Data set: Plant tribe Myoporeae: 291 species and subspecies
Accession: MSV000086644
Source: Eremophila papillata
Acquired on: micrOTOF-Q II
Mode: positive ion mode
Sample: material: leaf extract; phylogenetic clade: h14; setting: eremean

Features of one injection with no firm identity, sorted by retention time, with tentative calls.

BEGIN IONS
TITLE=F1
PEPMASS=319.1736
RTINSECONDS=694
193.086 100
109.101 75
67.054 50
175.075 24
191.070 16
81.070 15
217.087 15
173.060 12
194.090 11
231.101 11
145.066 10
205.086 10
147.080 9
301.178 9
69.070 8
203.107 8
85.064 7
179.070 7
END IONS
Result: Probably not a sample metabolite as such: calcium adduct ion, CaC15H32O2Cl+.

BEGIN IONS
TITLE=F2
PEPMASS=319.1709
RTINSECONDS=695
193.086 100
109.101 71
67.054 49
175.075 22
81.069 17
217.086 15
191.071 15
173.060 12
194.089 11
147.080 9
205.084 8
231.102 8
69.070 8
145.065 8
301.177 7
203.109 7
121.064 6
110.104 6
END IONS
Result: Probably not a sample metabolite as such: calcium adduct ion, CaC15H32O2Cl+.

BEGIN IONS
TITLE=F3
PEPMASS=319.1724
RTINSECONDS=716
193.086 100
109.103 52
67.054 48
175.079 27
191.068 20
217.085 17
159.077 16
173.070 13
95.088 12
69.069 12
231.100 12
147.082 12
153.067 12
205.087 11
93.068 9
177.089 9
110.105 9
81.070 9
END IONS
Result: Probably not a sample metabolite as such: calcium adduct ion, CaC15H32O2Cl+.

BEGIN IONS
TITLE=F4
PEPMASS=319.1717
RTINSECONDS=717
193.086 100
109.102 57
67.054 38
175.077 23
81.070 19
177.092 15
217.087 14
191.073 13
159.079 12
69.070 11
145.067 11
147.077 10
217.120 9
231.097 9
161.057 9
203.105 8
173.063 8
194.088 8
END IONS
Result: Probably not a sample metabolite as such: calcium adduct ion, CaC15H32O2Cl+.

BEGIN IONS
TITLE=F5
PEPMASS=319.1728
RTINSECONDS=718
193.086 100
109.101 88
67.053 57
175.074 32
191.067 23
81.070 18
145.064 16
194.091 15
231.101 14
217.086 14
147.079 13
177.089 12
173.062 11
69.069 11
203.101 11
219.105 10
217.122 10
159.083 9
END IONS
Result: Probably not a sample metabolite as such: calcium adduct ion, CaC15H32O2Cl+.

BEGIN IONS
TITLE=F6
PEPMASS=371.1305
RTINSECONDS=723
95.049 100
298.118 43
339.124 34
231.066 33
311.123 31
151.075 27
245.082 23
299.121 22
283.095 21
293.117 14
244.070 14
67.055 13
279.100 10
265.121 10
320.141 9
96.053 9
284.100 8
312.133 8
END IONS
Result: Likely metal adduct ion.

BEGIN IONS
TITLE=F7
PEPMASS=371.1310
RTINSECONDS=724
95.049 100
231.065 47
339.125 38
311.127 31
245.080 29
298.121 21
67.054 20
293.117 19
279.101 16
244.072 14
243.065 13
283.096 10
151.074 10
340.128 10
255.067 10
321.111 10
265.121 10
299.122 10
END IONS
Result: Likely metal adduct ion.

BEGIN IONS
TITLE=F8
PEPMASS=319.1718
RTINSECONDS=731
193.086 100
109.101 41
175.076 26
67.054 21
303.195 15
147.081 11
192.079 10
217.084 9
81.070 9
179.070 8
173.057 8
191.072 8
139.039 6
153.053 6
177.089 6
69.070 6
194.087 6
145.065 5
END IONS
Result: Probably not a sample metabolite as such: calcium adduct ion, CaC15H32O2Cl+.

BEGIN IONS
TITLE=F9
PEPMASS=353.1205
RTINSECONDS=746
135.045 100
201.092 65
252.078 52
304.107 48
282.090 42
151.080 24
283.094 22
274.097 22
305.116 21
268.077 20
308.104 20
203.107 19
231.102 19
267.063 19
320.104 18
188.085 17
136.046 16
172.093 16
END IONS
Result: Probably not a sample metabolite as such: calcium adduct ion, CaC18H21N2O3+.

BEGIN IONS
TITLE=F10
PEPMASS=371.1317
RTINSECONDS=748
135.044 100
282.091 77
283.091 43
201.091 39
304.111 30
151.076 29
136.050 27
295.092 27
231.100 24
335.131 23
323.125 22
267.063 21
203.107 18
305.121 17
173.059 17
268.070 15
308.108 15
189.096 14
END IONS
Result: Probably not a sample metabolite as such: calcium adduct ion, CaC18H23N2O4+.

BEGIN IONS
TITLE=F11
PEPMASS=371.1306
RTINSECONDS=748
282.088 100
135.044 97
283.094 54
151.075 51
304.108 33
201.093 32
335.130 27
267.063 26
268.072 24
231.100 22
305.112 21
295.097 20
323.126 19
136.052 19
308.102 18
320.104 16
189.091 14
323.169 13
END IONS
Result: Probably not a sample metabolite as such: calcium adduct ion, CaC18H23N2O4+.

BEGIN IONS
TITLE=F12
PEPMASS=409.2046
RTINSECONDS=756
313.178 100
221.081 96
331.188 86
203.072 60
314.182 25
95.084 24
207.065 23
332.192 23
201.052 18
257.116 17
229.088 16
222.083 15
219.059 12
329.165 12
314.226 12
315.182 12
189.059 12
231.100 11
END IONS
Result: Tentative composition C17H30N4NaO6+. The call may need more than this one scan.
Peaks: 331.188 C15H27N2O6+; 329.165 C13H26N2NaO6+; 313.178 C15H25N2O5+; 229.088 C14H13O3+; 203.072 C12H11O3+

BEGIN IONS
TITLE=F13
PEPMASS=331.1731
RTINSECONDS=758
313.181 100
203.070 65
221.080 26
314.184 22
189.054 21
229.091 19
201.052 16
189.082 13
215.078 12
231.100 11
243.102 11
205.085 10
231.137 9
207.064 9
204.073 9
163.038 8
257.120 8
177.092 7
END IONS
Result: Tentative composition C16H27O7+. The call may need more than this one scan. Some main peaks are unassigned, so the spectrum may be mixed.

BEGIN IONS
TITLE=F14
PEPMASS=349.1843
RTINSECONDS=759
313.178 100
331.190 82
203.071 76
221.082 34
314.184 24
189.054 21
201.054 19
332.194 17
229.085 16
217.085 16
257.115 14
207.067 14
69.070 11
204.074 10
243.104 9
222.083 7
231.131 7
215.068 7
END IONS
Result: Tentative composition C12H25N6O6+. The call may need more than this one scan. Some main peaks are unassigned, so the spectrum may be mixed.

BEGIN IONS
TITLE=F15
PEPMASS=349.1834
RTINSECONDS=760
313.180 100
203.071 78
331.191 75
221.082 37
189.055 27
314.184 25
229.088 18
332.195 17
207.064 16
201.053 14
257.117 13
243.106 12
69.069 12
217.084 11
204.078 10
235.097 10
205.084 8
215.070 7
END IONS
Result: Tentative composition C12H25N6O6+. The call may need more than this one scan.

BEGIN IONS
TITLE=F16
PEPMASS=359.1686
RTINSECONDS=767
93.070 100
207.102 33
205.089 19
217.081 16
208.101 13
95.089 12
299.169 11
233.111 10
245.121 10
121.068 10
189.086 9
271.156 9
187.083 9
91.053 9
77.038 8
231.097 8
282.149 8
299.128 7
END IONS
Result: Probably not a sample metabolite as such: calcium adduct ion, CaC17H32O3Cl+.

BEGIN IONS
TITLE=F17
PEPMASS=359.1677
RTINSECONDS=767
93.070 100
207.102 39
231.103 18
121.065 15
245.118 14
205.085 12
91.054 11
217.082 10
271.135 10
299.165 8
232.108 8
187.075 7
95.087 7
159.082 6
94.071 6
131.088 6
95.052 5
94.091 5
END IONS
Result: Probably not a sample metabolite as such: calcium adduct ion, CaC17H32O3Cl+.

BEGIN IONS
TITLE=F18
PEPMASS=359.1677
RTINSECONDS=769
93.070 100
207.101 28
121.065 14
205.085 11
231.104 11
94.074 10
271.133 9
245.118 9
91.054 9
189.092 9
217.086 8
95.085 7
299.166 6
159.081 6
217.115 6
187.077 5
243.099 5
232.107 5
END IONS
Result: Probably not a sample metabolite as such: calcium adduct ion, CaC17H32O3Cl+.

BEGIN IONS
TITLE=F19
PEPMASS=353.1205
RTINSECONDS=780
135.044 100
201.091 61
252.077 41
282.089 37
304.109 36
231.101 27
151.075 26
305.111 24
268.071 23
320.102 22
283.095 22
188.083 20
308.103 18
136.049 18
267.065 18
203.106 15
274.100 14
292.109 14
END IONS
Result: Probably not a sample metabolite as such: calcium adduct ion, CaC18H21N2O3+.

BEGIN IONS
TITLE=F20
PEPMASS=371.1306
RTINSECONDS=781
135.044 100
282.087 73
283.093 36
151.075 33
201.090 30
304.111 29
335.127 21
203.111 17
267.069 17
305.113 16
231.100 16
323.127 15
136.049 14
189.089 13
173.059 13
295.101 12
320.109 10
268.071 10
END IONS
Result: Probably not a sample metabolite as such: calcium adduct ion, CaC18H23N2O4+.

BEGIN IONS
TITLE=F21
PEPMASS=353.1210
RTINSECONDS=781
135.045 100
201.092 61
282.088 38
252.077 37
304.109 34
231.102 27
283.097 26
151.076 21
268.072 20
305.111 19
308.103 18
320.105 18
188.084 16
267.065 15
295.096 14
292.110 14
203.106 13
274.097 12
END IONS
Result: Probably not a sample metabolite as such: calcium adduct ion, CaC18H21N2O3+.

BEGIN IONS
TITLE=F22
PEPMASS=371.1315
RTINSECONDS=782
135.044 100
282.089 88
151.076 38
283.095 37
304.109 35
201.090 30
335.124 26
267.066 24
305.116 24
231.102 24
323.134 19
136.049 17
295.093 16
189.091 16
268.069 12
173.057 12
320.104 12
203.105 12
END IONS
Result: Probably not a sample metabolite as such: calcium adduct ion, CaC18H23N2O4+.

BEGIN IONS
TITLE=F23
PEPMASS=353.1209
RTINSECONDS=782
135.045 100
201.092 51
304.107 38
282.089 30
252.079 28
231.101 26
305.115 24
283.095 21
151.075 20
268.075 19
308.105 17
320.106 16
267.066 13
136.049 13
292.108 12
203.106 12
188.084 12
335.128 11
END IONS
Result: Probably not a sample metabolite as such: calcium adduct ion, CaC18H21N2O3+.

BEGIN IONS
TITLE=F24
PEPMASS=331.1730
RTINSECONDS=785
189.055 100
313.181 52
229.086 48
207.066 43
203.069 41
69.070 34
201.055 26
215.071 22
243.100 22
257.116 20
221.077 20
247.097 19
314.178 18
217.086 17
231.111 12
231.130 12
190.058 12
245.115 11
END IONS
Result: Tentative composition C16H27O7+. The call may need more than this one scan. Some main peaks are unassigned, so the spectrum may be mixed.

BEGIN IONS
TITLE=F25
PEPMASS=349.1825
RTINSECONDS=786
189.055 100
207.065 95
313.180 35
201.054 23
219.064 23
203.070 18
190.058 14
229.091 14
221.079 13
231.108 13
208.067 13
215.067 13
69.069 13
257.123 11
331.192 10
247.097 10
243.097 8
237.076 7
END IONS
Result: Tentative composition C12H25N6O6+. The call may need more than this one scan.
Peaks: 243.097 C10H15N2O5+; 231.108 C8H15N4O4+; 215.067 C8H11N2O5+; 69.069 C5H9+
Candidates for C12H24N6O6 [M+H]+, with the chance of each: COCN(CO)c1nc(N(CO)COC)nc(N(CO)COC)n1 (0.21); COCN(CO)c1nc(N(CO)CO)nc(N(COC)COC)n1 (0.16); other (0.63)
